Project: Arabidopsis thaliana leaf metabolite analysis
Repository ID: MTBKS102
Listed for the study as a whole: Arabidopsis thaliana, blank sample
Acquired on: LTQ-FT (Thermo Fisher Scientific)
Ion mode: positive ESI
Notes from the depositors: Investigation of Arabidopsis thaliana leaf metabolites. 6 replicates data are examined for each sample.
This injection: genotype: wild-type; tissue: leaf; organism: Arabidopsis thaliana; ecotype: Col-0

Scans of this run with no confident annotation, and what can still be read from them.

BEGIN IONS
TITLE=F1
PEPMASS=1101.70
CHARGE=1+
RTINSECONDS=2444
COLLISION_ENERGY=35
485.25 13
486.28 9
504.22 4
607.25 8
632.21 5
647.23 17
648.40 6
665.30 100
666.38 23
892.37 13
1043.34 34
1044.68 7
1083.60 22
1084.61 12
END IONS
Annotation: Tentatively Aureobasidin A, CCC(C)C1NC(=O)C2CCCN2C(=O)C(Cc2ccccc2)N(C)C(=O)C(Cc2ccccc2)NC(=O)C(C(C)C)N(C)C(=O)C(C(C)CC)OC(=O)C(C(C)(C)O)N(C)C(=O)C(CC(C)C)NC(=O)C(C(C)C)N(C)C1=O or a related isomer (C60H92N8O11, [M+H]+). Confidence 0.56.
Ranked candidates for C60H92N8O11 [M+H]+: Aureobasidin A, CCC(C)C1NC(=O)C2CCCN2C(=O)C(Cc2ccccc2)N(C)C(=O)C(Cc2ccccc2)NC(=O)C(C(C)C)N(C)C(=O)C(C(C)CC)OC(=O)C(C(C)(C)O)N(C)C(=O)C(CC(C)C)NC(=O)C(C(C)C)N(C)C1=O (0.56); other (0.44)

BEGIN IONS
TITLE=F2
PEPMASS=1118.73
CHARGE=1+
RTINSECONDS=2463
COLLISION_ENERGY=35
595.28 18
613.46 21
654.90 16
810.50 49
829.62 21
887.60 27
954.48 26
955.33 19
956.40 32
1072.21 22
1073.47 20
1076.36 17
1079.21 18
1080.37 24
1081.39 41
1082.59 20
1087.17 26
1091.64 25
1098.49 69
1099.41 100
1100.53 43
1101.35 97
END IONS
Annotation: Ion formula probably C60H96N9O11+. This ion alone may not settle the call.

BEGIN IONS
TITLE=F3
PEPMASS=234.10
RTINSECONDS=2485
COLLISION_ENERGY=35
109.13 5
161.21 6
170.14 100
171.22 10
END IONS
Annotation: Ion formula probably C10H20NOS2+. This scan alone may not settle the call.

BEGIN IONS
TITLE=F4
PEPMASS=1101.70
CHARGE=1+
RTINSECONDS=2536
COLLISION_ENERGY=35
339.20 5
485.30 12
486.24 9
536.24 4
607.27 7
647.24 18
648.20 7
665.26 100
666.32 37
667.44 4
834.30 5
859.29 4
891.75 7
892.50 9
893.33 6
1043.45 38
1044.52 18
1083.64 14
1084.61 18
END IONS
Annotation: Tentatively Aureobasidin A, CCC(C)C1NC(=O)C2CCCN2C(=O)C(Cc2ccccc2)N(C)C(=O)C(Cc2ccccc2)NC(=O)C(C(C)C)N(C)C(=O)C(C(C)CC)OC(=O)C(C(C)(C)O)N(C)C(=O)C(CC(C)C)NC(=O)C(C(C)C)N(C)C1=O or a related isomer (C60H92N8O11, [M+H]+). This scan alone may not settle the call. Confidence 0.52.
Ranked candidates for C60H92N8O11 [M+H]+: Aureobasidin A, CCC(C)C1NC(=O)C2CCCN2C(=O)C(Cc2ccccc2)N(C)C(=O)C(Cc2ccccc2)NC(=O)C(C(C)C)N(C)C(=O)C(C(C)CC)OC(=O)C(C(C)(C)O)N(C)C(=O)C(CC(C)C)NC(=O)C(C(C)C)N(C)C1=O (0.52); CCC(C)C1OC(=O)C(C(C)(C)O)N(C)C(=O)C(CC(C)C)NC(=O)C(C(C)C)N(C)C(=O)C(CC(C)C)NC(=O)C2CCCN2C(=O)C(Cc2ccccc2)N(C)C(=O)C(Cc2ccccc2)NC(=O)C(C(C)C)N(C)C1=O (0.03); other (0.45)

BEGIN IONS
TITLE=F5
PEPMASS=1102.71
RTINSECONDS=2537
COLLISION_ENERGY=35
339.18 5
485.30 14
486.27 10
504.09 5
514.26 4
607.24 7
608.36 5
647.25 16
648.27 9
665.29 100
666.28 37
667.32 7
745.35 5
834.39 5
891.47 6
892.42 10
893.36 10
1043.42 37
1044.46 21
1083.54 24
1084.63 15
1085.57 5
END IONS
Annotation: Tentatively Aureobasidin A, CCC(C)C1NC(=O)C2CCCN2C(=O)C(Cc2ccccc2)N(C)C(=O)C(Cc2ccccc2)NC(=O)C(C(C)C)N(C)C(=O)C(C(C)CC)OC(=O)C(C(C)(C)O)N(C)C(=O)C(CC(C)C)NC(=O)C(C(C)C)N(C)C1=O or a related isomer (C60H92N8O11, [M+H]+). The selected precursor is its M+1 isotope peak. Confidence 0.66.

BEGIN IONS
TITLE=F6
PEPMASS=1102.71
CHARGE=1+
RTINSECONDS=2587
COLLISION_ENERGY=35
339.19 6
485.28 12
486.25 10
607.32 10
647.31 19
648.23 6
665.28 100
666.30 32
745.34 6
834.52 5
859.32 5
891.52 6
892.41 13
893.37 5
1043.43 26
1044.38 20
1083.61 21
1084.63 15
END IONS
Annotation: Tentatively Aureobasidin A, CCC(C)C1NC(=O)C2CCCN2C(=O)C(Cc2ccccc2)N(C)C(=O)C(Cc2ccccc2)NC(=O)C(C(C)C)N(C)C(=O)C(C(C)CC)OC(=O)C(C(C)(C)O)N(C)C(=O)C(CC(C)C)NC(=O)C(C(C)C)N(C)C1=O or a related isomer (C60H92N8O11, [M+H]+). The selected precursor is its M+1 isotope peak. Confidence 0.53.

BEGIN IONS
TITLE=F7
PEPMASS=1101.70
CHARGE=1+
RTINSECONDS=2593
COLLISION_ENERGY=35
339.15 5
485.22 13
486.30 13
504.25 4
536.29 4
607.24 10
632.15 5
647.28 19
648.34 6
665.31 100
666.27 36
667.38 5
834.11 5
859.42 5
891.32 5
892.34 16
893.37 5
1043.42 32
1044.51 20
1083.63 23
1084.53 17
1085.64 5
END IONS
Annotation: Tentatively Aureobasidin A, CCC(C)C1NC(=O)C2CCCN2C(=O)C(Cc2ccccc2)N(C)C(=O)C(Cc2ccccc2)NC(=O)C(C(C)C)N(C)C(=O)C(C(C)CC)OC(=O)C(C(C)(C)O)N(C)C(=O)C(CC(C)C)NC(=O)C(C(C)C)N(C)C1=O or a related isomer (C60H92N8O11, [M+H]+). Confidence 0.56.
Ranked candidates for C60H92N8O11 [M+H]+: Aureobasidin A, CCC(C)C1NC(=O)C2CCCN2C(=O)C(Cc2ccccc2)N(C)C(=O)C(Cc2ccccc2)NC(=O)C(C(C)C)N(C)C(=O)C(C(C)CC)OC(=O)C(C(C)(C)O)N(C)C(=O)C(CC(C)C)NC(=O)C(C(C)C)N(C)C1=O (0.56); other (0.44)

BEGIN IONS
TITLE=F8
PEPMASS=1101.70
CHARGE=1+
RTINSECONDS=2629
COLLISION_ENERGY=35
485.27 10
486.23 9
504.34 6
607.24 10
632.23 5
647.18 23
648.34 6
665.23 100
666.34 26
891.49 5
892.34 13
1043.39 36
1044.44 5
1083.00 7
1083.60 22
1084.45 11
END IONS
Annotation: Tentatively Aureobasidin A, CCC(C)C1NC(=O)C2CCCN2C(=O)C(Cc2ccccc2)N(C)C(=O)C(Cc2ccccc2)NC(=O)C(C(C)C)N(C)C(=O)C(C(C)CC)OC(=O)C(C(C)(C)O)N(C)C(=O)C(CC(C)C)NC(=O)C(C(C)C)N(C)C1=O or a related isomer (C60H92N8O11, [M+H]+). This scan alone may not settle the call. Confidence 0.52.
Ranked candidates for C60H92N8O11 [M+H]+: Aureobasidin A, CCC(C)C1NC(=O)C2CCCN2C(=O)C(Cc2ccccc2)N(C)C(=O)C(Cc2ccccc2)NC(=O)C(C(C)C)N(C)C(=O)C(C(C)CC)OC(=O)C(C(C)(C)O)N(C)C(=O)C(CC(C)C)NC(=O)C(C(C)C)N(C)C1=O (0.52); CCC(C)C1OC(=O)C(C(C)(C)O)N(C)C(=O)C(CC(C)C)NC(=O)C(C(C)C)N(C)C(=O)C(CC(C)C)NC(=O)C2CCCN2C(=O)C(Cc2ccccc2)N(C)C(=O)C(Cc2ccccc2)NC(=O)C(C(C)C)N(C)C1=O (0.06); CCC(C)C1N=C(O)C2CCCN2C(=O)C(C(O)c2ccccc2)N(C)C(=O)C(Cc2ccccc2)N=C(O)C(C(C)C)N(C)C(=O)C(C(C)CC)OC(=O)C(C(C)C)N(C)C(=O)C(CC(C)C)N=C(O)C(C(C)C)N(C)C1=O (0.04); other (0.38)

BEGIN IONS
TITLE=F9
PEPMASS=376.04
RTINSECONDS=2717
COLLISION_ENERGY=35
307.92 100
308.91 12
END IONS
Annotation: Ion formula probably C15H17Cl3N3O2+.

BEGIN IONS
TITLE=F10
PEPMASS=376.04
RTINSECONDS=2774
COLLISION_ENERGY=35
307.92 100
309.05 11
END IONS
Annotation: Ion formula probably C15H17Cl3N3O2+. This scan alone may not settle the call.

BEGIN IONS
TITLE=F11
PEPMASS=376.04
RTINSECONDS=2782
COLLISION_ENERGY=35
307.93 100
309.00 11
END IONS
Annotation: Ion formula probably C15H17Cl3N3O2+. This scan alone may not settle the call.

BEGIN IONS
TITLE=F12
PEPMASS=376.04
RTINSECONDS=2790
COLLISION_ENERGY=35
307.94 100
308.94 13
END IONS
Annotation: Reads as inorganic or metal-containing ion. Confidence 0.80.

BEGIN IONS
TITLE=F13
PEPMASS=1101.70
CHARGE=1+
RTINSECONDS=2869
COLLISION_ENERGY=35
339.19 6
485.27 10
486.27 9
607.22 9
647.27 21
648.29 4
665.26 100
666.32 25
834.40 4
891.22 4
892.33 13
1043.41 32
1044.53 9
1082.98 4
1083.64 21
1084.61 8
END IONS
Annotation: Tentatively Aureobasidin A, CCC(C)C1NC(=O)C2CCCN2C(=O)C(Cc2ccccc2)N(C)C(=O)C(Cc2ccccc2)NC(=O)C(C(C)C)N(C)C(=O)C(C(C)CC)OC(=O)C(C(C)(C)O)N(C)C(=O)C(CC(C)C)NC(=O)C(C(C)C)N(C)C1=O or a related isomer (C60H92N8O11, [M+H]+). This scan alone may not settle the call. Confidence 0.52.
Ranked candidates for C60H92N8O11 [M+H]+: Aureobasidin A, CCC(C)C1NC(=O)C2CCCN2C(=O)C(Cc2ccccc2)N(C)C(=O)C(Cc2ccccc2)NC(=O)C(C(C)C)N(C)C(=O)C(C(C)CC)OC(=O)C(C(C)(C)O)N(C)C(=O)C(CC(C)C)NC(=O)C(C(C)C)N(C)C1=O (0.52); CCC(C)C1OC(=O)C(C(C)(C)O)N(C)C(=O)C(CC(C)C)NC(=O)C(C(C)C)N(C)C(=O)C(CC(C)C)NC(=O)C2CCCN2C(=O)C(Cc2ccccc2)N(C)C(=O)C(Cc2ccccc2)NC(=O)C(C(C)C)N(C)C1=O (0.03); other (0.45)

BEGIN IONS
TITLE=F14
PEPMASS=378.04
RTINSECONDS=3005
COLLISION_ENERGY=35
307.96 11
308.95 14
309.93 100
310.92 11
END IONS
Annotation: Reads as inorganic or metal-containing ion. Confidence 0.80.

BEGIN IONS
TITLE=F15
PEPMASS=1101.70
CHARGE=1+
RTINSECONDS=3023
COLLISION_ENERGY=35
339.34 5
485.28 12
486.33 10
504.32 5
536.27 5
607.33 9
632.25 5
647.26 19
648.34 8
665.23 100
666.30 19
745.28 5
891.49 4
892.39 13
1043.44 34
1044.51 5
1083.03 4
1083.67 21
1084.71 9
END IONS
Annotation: Tentatively Aureobasidin A, CCC(C)C1NC(=O)C2CCCN2C(=O)C(Cc2ccccc2)N(C)C(=O)C(Cc2ccccc2)NC(=O)C(C(C)C)N(C)C(=O)C(C(C)CC)OC(=O)C(C(C)(C)O)N(C)C(=O)C(CC(C)C)NC(=O)C(C(C)C)N(C)C1=O or a related isomer (C60H92N8O11, [M+H]+). This scan alone may not settle the call. Confidence 0.52.
Ranked candidates for C60H92N8O11 [M+H]+: Aureobasidin A, CCC(C)C1NC(=O)C2CCCN2C(=O)C(Cc2ccccc2)N(C)C(=O)C(Cc2ccccc2)NC(=O)C(C(C)C)N(C)C(=O)C(C(C)CC)OC(=O)C(C(C)(C)O)N(C)C(=O)C(CC(C)C)NC(=O)C(C(C)C)N(C)C1=O (0.52); CCC(C)C1OC(=O)C(C(C)(C)O)N(C)C(=O)C(CC(C)C)NC(=O)C(C(C)C)N(C)C(=O)C(CC(C)C)NC(=O)C2CCCN2C(=O)C(Cc2ccccc2)N(C)C(=O)C(Cc2ccccc2)NC(=O)C(C(C)C)N(C)C1=O (0.04); other (0.44)

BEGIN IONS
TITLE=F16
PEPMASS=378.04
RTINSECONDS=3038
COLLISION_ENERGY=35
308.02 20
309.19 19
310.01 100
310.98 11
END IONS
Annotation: Reads as inorganic or metal-containing ion. This scan alone may not settle the call. Confidence 0.78.

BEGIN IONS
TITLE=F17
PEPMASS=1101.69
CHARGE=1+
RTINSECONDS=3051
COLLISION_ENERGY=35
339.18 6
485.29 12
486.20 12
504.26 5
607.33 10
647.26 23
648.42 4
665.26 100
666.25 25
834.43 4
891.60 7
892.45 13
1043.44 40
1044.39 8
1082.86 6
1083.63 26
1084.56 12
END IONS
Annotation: Tentatively Aureobasidin A, CCC(C)C1NC(=O)C2CCCN2C(=O)C(Cc2ccccc2)N(C)C(=O)C(Cc2ccccc2)NC(=O)C(C(C)C)N(C)C(=O)C(C(C)CC)OC(=O)C(C(C)(C)O)N(C)C(=O)C(CC(C)C)NC(=O)C(C(C)C)N(C)C1=O or a related isomer (C60H92N8O11, [M+H]+). This scan alone may not settle the call. Confidence 0.52.
Ranked candidates for C60H92N8O11 [M+H]+: Aureobasidin A, CCC(C)C1NC(=O)C2CCCN2C(=O)C(Cc2ccccc2)N(C)C(=O)C(Cc2ccccc2)NC(=O)C(C(C)C)N(C)C(=O)C(C(C)CC)OC(=O)C(C(C)(C)O)N(C)C(=O)C(CC(C)C)NC(=O)C(C(C)C)N(C)C1=O (0.52); CCC(C)C1OC(=O)C(C(C)(C)O)N(C)C(=O)C(CC(C)C)NC(=O)C(C(C)C)N(C)C(=O)C(CC(C)C)NC(=O)C2CCCN2C(=O)C(Cc2ccccc2)N(C)C(=O)C(Cc2ccccc2)NC(=O)C(C(C)C)N(C)C1=O (0.04); other (0.44)

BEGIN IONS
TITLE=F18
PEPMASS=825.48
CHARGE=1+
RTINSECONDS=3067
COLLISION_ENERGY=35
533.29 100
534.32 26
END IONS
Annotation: Ion formula probably C45H70NaO12+. This scan alone may not settle the call. Confidence 0.70.
Ranked candidates for C45H70O12 [M+Na]+: arabidopside B, CCC=CCC1C(=O)C=CC1CCCCCCCC(=O)OCC(COC1OC(CO)C(O)C(O)C1O)OC(=O)CCCCCCCC1C=CC(=O)C1CC=CCC (0.30); other (0.70)

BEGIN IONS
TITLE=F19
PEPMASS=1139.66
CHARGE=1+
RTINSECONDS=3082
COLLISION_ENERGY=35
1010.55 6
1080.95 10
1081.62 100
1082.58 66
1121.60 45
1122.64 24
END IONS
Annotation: Ion formula probably C60H92KN8O11+. This ion alone may not settle the call.

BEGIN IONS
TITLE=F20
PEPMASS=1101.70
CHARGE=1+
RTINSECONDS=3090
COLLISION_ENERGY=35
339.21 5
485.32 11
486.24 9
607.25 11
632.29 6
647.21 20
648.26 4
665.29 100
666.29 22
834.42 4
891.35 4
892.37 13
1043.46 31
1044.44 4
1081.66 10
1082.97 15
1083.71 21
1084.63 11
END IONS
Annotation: Tentatively Aureobasidin A, CCC(C)C1NC(=O)C2CCCN2C(=O)C(Cc2ccccc2)N(C)C(=O)C(Cc2ccccc2)NC(=O)C(C(C)C)N(C)C(=O)C(C(C)CC)OC(=O)C(C(C)(C)O)N(C)C(=O)C(CC(C)C)NC(=O)C(C(C)C)N(C)C1=O or a related isomer (C60H92N8O11, [M+H]+). This scan alone may not settle the call. Confidence 0.52.
Ranked candidates for C60H92N8O11 [M+H]+: Aureobasidin A, CCC(C)C1NC(=O)C2CCCN2C(=O)C(Cc2ccccc2)N(C)C(=O)C(Cc2ccccc2)NC(=O)C(C(C)C)N(C)C(=O)C(C(C)CC)OC(=O)C(C(C)(C)O)N(C)C(=O)C(CC(C)C)NC(=O)C(C(C)C)N(C)C1=O (0.52); other (0.48)

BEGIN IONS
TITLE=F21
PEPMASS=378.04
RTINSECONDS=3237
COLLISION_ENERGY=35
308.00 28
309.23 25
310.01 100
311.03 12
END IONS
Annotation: Reads as inorganic or metal-containing ion. This scan alone may not settle the call. Confidence 0.78.

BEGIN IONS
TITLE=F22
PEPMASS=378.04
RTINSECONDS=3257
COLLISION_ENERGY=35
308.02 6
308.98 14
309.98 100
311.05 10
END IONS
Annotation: Reads as inorganic or metal-containing ion. Confidence 0.65.
